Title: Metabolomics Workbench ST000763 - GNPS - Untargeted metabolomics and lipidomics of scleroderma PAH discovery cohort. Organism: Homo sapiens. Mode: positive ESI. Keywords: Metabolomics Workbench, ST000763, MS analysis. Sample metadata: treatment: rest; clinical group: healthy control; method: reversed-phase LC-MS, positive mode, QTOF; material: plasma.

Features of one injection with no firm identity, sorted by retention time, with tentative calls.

Spectrum(id="F1", precMz=506.2432, rtSeconds=125, mz_values=[147.021,175.016,223.052,241.063,279.116,321.029,335.178,377.092,433.154,489.215,506.241], intensity_values=[91,26,27,28,31,378,50,999,705,784,269], annotation=["C5H8O3P+","","","","","C11H15O7P2+","","C15H23O7P2+","C19H31O7P2+ loss of C4H11N","C23H39O7P2+ loss of NH3","precursor"])
Annotation: C23H42NO7P2+; most likely C23H38O7P2 as [M+NH4]+. No structure assigned. (p = 0.81).
Ranked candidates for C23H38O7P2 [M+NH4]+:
- CC(C)(C)c1cc(C(C)(C)C)c(OP2OCC3(CO2)COP(=O)(O)OC3)c(C(C)(C)C)c1 (in silico): 18%
- something else: 82%

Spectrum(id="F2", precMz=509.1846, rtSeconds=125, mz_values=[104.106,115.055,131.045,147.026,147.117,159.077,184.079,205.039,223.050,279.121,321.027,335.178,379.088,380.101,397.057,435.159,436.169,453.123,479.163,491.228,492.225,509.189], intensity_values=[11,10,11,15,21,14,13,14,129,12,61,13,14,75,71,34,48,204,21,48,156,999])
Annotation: Mass differences fit C4H8 to 453.123. Low-mass fragments fit 159.077 C6H11N2O3+, 147.117 C11H15+, 115.055 C9H7+.

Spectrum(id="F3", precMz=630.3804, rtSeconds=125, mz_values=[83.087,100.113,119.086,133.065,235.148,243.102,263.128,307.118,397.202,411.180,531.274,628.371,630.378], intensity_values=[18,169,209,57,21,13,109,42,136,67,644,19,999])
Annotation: Candidate ion formulas, none certain: C39H52NO6+ 0.13. Low-mass fragments fit 119.086 C9H11+, 100.113 C6H14N+.

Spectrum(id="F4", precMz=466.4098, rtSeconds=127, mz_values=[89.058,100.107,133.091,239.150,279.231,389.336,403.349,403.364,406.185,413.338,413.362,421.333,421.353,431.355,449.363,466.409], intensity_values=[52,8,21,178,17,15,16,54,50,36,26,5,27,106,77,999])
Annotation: Tentative composition C25H56NO6+. The call may need more than this one scan.

Spectrum(id="F5", precMz=531.2744, rtSeconds=127, mz_values=[119.086,133.066,235.147,243.103,263.128,277.102,307.117,397.202,411.181,531.274], intensity_values=[516,106,29,17,53,12,35,65,61,999], annotation=["C9H11+","C9H9O+","","","C15H19O4+","","C16H19O6+","C24H29O5+","C24H27O6+","precursor"])
Annotation: Tentative composition C33H39O6+. This ion alone may not settle the call. (p = 0.88)

Spectrum(id="F6", precMz=548.3011, rtSeconds=127, mz_values=[119.086,133.065,135.080,235.149,243.100,263.128,307.117,397.201,411.180,531.272,548.298], intensity_values=[485,109,20,30,21,160,56,158,81,999,237], annotation=["C9H11+","C9H9O+","","","","C15H19O4+","C16H19O6+","C24H29O5+","C24H27O6+","C33H39O6+ loss of NH3","precursor"])
Annotation: C33H42NO6+; most likely C33H38O6 as [M+NH4]+. No structure assigned. (p = 0.90)

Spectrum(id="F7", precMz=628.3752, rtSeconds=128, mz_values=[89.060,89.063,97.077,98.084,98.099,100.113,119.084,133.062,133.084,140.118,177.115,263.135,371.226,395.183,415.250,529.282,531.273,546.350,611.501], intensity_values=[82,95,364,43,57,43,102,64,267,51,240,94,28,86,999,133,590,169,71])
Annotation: Low-mass fragments fit 140.118 C7H14N3+, 97.077 C5H9N2+, 89.060 C4H9O2+.

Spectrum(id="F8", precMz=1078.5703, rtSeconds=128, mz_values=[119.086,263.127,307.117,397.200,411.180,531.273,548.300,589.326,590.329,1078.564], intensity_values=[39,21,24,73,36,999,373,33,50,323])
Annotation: Tentative composition C66H80NO12+. This ion alone may not settle the call. Some main peaks are unassigned, so the spectrum may be mixed.

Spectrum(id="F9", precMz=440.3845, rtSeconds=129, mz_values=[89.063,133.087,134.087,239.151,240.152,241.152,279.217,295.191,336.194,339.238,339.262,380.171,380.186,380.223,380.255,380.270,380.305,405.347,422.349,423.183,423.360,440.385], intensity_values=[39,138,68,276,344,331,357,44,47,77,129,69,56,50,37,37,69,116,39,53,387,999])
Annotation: Mass differences fit NH3 to 423.360, H2O + NH3 to 405.347. Low-mass fragments fit 133.087 C6H13O3+. Commonly read as 133.087 (polyethylene glycol unit), though other structures fit.

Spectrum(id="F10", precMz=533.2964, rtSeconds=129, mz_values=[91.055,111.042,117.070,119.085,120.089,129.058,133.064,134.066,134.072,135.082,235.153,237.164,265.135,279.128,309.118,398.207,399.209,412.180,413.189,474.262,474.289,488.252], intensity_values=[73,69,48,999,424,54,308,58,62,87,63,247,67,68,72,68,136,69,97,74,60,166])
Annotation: Low-mass fragments fit 119.085 C9H11+, 91.055 C7H7+.

Spectrum(id="F11", precMz=350.3260, rtSeconds=132, mz_values=[89.061,133.088,151.097,333.302,350.327], intensity_values=[252,81,999,361,311], annotation=["","","C6H15O4+","C19H41O4+ loss of NH3","precursor"])
Annotation: Tentatively 2-[2-(2-tridecoxyethoxy)ethoxy]ethanol, CCCCCCCCCCCCCOCCOCCOCCO or a related isomer (C19H40O4, [M+NH4]+). Likely class: Organooxygen compounds. (p = 0.51).
Ranked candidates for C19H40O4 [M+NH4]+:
- 2-[2-(2-tridecoxyethoxy)ethoxy]ethanol, CCCCCCCCCCCCCOCCOCCOCCO: 51%
- something else: 49%

Spectrum(id="F12", precMz=432.4044, rtSeconds=132, mz_values=[55.060,83.086,100.113,107.084,119.087,133.064,135.082,281.141,295.116,295.191,415.212,415.268,432.404], intensity_values=[12,35,435,11,159,14,75,43,11,31,392,15,999], annotation=["","C6H11+","C6H14N+","","C9H11+","","C9H11O+","","","","","","precursor"])
Annotation: Tentative composition C25H54NO4+. (p = 0.58)

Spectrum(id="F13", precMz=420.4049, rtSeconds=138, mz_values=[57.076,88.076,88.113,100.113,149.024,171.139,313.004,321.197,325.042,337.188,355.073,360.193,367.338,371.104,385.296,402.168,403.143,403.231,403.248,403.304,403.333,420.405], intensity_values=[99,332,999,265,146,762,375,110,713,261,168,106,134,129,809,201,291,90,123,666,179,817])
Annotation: Low-mass fragments fit 171.139 C10H19O2+, 100.113 C6H14N+, 88.113 C5H14N+, 88.076 C4H10NO+.

Spectrum(id="F14", precMz=388.3790, rtSeconds=139, mz_values=[55.059,83.088,100.113,101.061,129.056,147.064,259.182,289.114,289.248,328.239,353.317,353.342,371.221,371.312,388.376], intensity_values=[46,76,999,36,107,39,23,25,37,39,20,27,104,204,783], annotation=["","","C6H14N+","","","","","","","","","","","","precursor"])
Annotation: Tentative composition C23H50NO3+. (p = 0.64)

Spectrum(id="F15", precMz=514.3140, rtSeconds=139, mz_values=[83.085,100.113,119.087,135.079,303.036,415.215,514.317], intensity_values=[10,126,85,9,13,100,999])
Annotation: Low-mass fragments fit 100.113 C6H14N+, 83.085 C6H11+.

Spectrum(id="F16", precMz=594.5130, rtSeconds=140, mz_values=[100.114,161.140,184.066,215.158,277.222,279.231,279.244,307.257,404.349,446.340,477.362,512.301,536.353,536.400,541.448,541.460,559.471,559.518,576.457,577.296,577.485,594.512], intensity_values=[288,38,108,89,38,110,38,53,122,48,50,51,35,53,102,123,589,36,36,127,209,999], annotation=["","","","","","C18H31O2+","","","","","","","","","","C36H61O3+ loss of 2 H2O + NH3","C36H63O4+ loss of H2O + NH3","","","","C36H65O5+ loss of NH3","precursor"])
Annotation: Tentative composition C36H68NO5+. A better scan would help confirm this. (p = 0.77)

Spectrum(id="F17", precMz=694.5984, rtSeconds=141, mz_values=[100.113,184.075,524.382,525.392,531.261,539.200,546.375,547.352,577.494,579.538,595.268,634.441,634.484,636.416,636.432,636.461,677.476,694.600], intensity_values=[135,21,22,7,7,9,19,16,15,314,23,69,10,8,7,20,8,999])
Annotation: Candidate ion formulas, none certain: C42H80NO6+ 0.10. Low-mass fragments fit 100.113 C6H14N+.

Spectrum(id="F18", precMz=540.4478, rtSeconds=142, mz_values=[89.060,133.086,177.113,221.138,239.149,283.177,327.203,523.421,540.447], intensity_values=[68,127,59,16,15,21,475,96,999], annotation=["","","","","","C12H27O7+","C14H31O8+","C28H59O8+ loss of NH3","precursor"])
Annotation: C28H62NO8+; most likely C28H58O8 as [M+NH4]+. No structure assigned. (p = 0.87).
Ranked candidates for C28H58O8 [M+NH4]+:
- CCCCCCCCCCCCCCOCCOCCOCCOCCOCCOCCOCCO: 26%
- CCCCCCCCCCCCC(C)OCCOCCOCCOCCOCCOCCOCCO (in silico): 6%
- something else: 68%

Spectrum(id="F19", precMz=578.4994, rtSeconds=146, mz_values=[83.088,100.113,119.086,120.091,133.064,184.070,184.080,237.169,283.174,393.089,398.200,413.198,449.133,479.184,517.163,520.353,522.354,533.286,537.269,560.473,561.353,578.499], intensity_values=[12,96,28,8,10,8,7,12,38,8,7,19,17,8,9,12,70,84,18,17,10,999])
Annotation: Low-mass fragments fit 119.086 C9H11+, 100.113 C6H14N+.

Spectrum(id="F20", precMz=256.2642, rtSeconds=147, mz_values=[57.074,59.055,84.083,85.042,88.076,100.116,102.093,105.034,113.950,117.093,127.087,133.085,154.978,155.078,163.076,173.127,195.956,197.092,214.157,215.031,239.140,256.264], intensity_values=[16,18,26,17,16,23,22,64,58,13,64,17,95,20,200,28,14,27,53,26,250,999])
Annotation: Tentative composition C16H34NO+.

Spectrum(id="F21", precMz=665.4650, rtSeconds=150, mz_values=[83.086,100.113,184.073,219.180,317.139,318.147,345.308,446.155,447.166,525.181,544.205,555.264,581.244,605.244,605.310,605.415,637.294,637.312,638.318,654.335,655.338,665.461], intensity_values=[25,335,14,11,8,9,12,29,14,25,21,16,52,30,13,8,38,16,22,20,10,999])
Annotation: Low-mass fragments fit 100.113 C6H14N+, 83.086 C6H11+.

Spectrum(id="F22", precMz=695.3592, rtSeconds=151, mz_values=[59.063,525.180,581.241,637.306,654.333,693.130,695.358], intensity_values=[129,6,36,103,25,5,999], annotation=["","C25H35O8P2+","C29H43O8P2+","C33H51O8P2+ loss of C2H6N2","C33H54NO8P2+ loss of C2H3N","","precursor"])
Annotation: Tentative composition C35H57N2O8P2+. This ion alone may not settle the call. (p = 0.74)
